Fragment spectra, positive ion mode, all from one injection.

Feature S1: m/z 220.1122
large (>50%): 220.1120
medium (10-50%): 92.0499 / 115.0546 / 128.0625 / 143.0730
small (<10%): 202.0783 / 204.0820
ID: [M+H]+ of C16H13N, probably N-phenyl-2H-naphthalen-1-imine, C1=Cc2ccccc2C(=Nc2ccccc2)C1. Elutes at 12.8 min.
Possible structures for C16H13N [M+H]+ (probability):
  N-phenyl-2H-naphthalen-1-imine, C1=Cc2ccccc2C(=Nc2ccccc2)C1 (0.72)
  N-phenyl-1H-naphthalen-2-imine, C1=Cc2ccccc2CC1=Nc1ccccc1 (0.06)
  not listed (0.22)
Peak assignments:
  m/z 92.0499 C6H6N+ (C10H8 lost)
  m/z 115.0546 C9H7+ (C7H7N lost)
  m/z 128.0625 C10H8+•
  m/z 143.0730 C10H9N+•
  m/z 204.0820 C15H10N+ (CH4 lost)
  m/z 220.1120 C16H14N+ precursor

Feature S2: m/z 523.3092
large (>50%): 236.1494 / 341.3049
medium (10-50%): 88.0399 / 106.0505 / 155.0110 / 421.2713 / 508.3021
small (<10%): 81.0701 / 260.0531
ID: Fragments with one fitting formula: 106.0505 C3H8NO3+, 88.0399 C3H6NO2+. No formula scored well. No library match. Elutes at 13.5 min.

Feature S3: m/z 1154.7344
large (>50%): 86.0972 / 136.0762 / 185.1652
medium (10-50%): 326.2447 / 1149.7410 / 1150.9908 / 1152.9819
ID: Fragments with one fitting formula: 136.0762 C8H10NO+, 86.0972 C5H12N+. Often a marker: 136.0762 (tyrosine immonium), 86.0972 (leucine or isoleucine immonium); isomers are possible. No formula scored well. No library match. Elutes at 8.2 min.

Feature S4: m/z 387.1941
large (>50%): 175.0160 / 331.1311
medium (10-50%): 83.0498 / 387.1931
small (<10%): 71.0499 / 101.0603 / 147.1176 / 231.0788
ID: Tentative composition C21H27N2O5+. Some main peaks are unassigned, so the spectrum may be mixed. Elutes at 10.9 min.

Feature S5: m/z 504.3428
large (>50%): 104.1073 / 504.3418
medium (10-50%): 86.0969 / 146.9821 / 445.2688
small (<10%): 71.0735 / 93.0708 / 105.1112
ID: Tentatively the lipid LPC O-16:0 (C24H52NO6P, [M+Na]+). Elutes at 13.0 min.
Peak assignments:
  m/z 86.0969 C5H12N+
  m/z 104.1073 C5H14NO+
  m/z 146.9821 C2H5NaO4P+
  m/z 445.2688 C21H43NaO6P+ (C3H9N lost)
  m/z 504.3418 C24H52NNaO6P+ precursor

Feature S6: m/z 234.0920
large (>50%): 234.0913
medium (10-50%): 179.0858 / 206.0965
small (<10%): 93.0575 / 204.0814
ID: C16H12NO+; most likely C16H11NO as [M+H]+. No structure assigned. Elutes at 12.8 min.
Possible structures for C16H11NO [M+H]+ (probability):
  5,11-dihydrobenzo[b]carbazol-6-one, O=C1c2ccccc2Cc2c1[nH]c1ccccc21 (0.24)
  3-(2-benzofuran-1-yl)-1H-indole, c1ccc2c(-c3c[nH]c4ccccc34)occ2c1 (0.03)
  not listed (0.73)
Peak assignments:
  m/z 93.0575 C6H7N+•
  m/z 179.0858 C14H11+ (C2HNO lost)
  m/z 204.0814 C15H10N+ (CH2O lost)
  m/z 206.0965 C15H12N+ (CO lost)
  m/z 234.0913 C16H12NO+ precursor

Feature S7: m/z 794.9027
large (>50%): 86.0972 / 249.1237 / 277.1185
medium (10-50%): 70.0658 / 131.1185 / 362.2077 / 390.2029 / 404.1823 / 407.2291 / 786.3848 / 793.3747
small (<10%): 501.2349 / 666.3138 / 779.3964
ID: Fragments with one fitting formula: 131.1185 C6H15N2O+, 86.0972 C5H12N+, 70.0658 C4H8N+. Often a marker: 86.0972 (leucine or isoleucine immonium), 70.0658 (proline immonium); isomers are possible. No formula scored well. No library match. Elutes at 9.5 min.

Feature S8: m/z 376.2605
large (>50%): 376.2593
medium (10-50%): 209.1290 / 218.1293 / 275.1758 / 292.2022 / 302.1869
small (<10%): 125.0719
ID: Tentatively CC(C)(C)C(=O)Nc1cc(NC(=O)C(C)(C)C)cc(NC(=O)C(C)(C)C)c1 (C21H33N3O3, [M+H]+). Elutes at 10.4 min.
Possible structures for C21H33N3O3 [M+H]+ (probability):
  CC(C)(C)C(=O)Nc1cc(NC(=O)C(C)(C)C)cc(NC(=O)C(C)(C)C)c1 (0.68)
  not listed (0.32)
Peak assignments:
  m/z 125.0719 C6H9N2O+
  m/z 209.1290 C11H17N2O2+ (C10H17NO lost)
  m/z 218.1293 C12H16N3O+ (C9H18O2 lost)
  m/z 275.1758 C16H23N2O2+ (C5H11NO lost)
  m/z 292.2022 C16H26N3O2+ (C5H8O lost)
  m/z 302.1869 C17H24N3O2+ (C4H10O lost)
  m/z 376.2593 C21H34N3O3+ precursor

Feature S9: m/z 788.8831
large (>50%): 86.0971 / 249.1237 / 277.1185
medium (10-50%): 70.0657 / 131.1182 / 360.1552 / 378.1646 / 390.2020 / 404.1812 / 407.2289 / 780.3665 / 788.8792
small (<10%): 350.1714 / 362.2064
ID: Fragments with one fitting formula: 131.1182 C6H15N2O+, 86.0971 C5H12N+, 70.0657 C4H8N+. Often a marker: 86.0971 (leucine or isoleucine immonium), 70.0657 (proline immonium); isomers are possible. No formula scored well. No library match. Elutes at 8.5 min.

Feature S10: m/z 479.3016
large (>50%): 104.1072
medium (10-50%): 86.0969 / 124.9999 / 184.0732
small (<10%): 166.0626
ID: Fragments with one fitting formula: 104.1072 C5H14NO+, 86.0969 C5H12N+. Often a marker: 104.1072 (choline); isomers are possible. No formula scored well. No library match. Elutes at 13.1 min.

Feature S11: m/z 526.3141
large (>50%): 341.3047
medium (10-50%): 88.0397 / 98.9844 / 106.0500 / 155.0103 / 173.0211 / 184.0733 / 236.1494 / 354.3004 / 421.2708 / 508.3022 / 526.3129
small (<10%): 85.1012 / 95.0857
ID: Composition C24H49NO9P+; not identified further. Elutes at 13.7 min.
Peak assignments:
  m/z 85.1012 C6H13+
  m/z 88.0397 C3H6NO2+
  m/z 95.0857 C7H11+
  m/z 98.9844 H4O4P+
  m/z 106.0500 C3H8NO3+
  m/z 155.0103 C3H8O5P+
  m/z 173.0211 C3H10O6P+
  m/z 184.0733 C5H15NO4P+
  m/z 236.1494 C10H22NO5+
  m/z 354.3004 C21H40NO3+ (C3H9O6P lost)
  m/z 526.3129 C24H49NO9P+ precursor

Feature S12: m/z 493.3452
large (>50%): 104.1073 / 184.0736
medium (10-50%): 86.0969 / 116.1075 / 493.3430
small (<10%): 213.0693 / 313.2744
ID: Fragments with one fitting formula: 116.1075 C6H14NO+, 104.1073 C5H14NO+, 86.0969 C5H12N+. Often a marker: 104.1073 (choline); isomers are possible. No formula scored well. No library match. Elutes at 13.0 min.

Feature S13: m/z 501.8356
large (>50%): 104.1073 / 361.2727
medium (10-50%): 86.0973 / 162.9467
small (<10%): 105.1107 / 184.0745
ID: Fragments with one fitting formula: 104.1073 C5H14NO+, 86.0973 C5H12N+. Often a marker: 104.1073 (choline); isomers are possible. No formula scored well. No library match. Elutes at 13.1 min.

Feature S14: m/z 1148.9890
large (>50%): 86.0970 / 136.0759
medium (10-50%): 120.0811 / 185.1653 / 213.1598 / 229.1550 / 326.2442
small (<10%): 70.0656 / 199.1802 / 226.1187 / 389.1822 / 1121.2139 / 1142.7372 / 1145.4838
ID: Fragments with one fitting formula: 136.0759 C8H10NO+, 120.0811 C8H10N+, 86.0970 C5H12N+, 70.0656 C4H8N+. Often a marker: 136.0759 (tyrosine immonium), 120.0811 (phenylalanine immonium), 86.0970 (leucine or isoleucine immonium); isomers are possible. No formula scored well. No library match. Elutes at 8.3 min.

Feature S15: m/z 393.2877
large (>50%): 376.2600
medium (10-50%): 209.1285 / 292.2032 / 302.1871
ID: Tentatively CC(C)(C)C(=O)Nc1cc(NC(=O)C(C)(C)C)cc(NC(=O)C(C)(C)C)c1 (C21H33N3O3, [M+NH4]+). Elutes at 10.4 min.
Possible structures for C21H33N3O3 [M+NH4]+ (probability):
  CC(C)(C)C(=O)Nc1cc(NC(=O)C(C)(C)C)cc(NC(=O)C(C)(C)C)c1 (0.65)
  N-[3,5-bis(2-methylbutanoylamino)phenyl]-2-methylbutanamide, CCC(C)C(=O)Nc1cc(NC(=O)C(C)CC)cc(NC(=O)C(C)CC)c1 (0.05)
  not listed (0.30)
Peak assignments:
  m/z 209.1285 C11H17N2O2+ (C10H20N2O lost)
  m/z 292.2032 C16H26N3O2+ (C5H11NO lost)
  m/z 376.2600 C21H34N3O3+ (NH3 lost)

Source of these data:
Sample origin: Orbicella faveolata
Mass spectrometer: impact II
Preparation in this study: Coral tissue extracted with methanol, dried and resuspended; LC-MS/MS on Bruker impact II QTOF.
Sample: time: Summer; material: coral tissue extract; setting: ECA
Dataset: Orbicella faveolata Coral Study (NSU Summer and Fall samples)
